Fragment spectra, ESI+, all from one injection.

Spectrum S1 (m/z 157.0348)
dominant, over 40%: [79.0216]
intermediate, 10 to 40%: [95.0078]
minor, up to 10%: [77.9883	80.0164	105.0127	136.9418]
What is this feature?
Best ion formula, uncertain: C4H13O2S2+. A better scan would help confirm this. Elutes at 3.4 min.
Annotated peaks: 79.0216 C2H7OS+ (loss of C2H6OS)

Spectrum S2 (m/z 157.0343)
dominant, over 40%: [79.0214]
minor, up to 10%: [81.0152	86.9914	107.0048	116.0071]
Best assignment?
Best ion formula, uncertain: C4H13O2S2+. A better scan would help confirm this. Elutes at 3.7 min.
Annotated peaks: 79.0214 C2H7OS+ (loss of C2H6OS)

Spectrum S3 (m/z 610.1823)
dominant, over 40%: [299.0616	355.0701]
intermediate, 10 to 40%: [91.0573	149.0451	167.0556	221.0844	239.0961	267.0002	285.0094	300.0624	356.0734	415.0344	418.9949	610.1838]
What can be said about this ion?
Likely siloxane background ion. Elutes at 6.7 min.

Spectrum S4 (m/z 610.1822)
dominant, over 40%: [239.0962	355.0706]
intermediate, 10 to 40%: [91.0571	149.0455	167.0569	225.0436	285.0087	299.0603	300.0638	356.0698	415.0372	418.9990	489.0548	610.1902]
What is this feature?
Likely siloxane background ion. Elutes at 6.8 min.

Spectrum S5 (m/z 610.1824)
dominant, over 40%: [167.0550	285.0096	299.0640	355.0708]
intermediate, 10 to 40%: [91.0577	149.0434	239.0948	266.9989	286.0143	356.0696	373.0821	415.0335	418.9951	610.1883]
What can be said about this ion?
Likely siloxane background ion. Elutes at 6.8 min.

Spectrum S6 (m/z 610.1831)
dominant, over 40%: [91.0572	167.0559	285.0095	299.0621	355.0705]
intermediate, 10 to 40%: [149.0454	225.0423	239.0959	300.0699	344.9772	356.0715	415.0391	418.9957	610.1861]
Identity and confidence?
Likely siloxane background ion. Elutes at 6.8 min.

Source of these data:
Mass spectrometer: Maxis II HD Bruker q-TOF
Run type: blank
Dataset: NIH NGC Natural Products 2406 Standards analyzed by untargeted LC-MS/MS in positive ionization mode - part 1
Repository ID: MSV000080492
